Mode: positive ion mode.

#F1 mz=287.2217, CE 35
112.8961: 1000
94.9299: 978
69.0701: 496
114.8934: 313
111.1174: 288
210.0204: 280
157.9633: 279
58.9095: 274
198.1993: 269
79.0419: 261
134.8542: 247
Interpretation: Ion formula probably C16H31O4+. Much of the strong signal is not assigned to this ion. The spectrum may be mixed. Observed at 705 s.

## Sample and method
Species: Vibrio cholerae
MS platform: Thermo Fusion Orbitrap
Genotype: wild type
Method: hilic pos
Material: bacterial cells
Strain: N16961 background
This injection: sample source: Bacterial origin
Title: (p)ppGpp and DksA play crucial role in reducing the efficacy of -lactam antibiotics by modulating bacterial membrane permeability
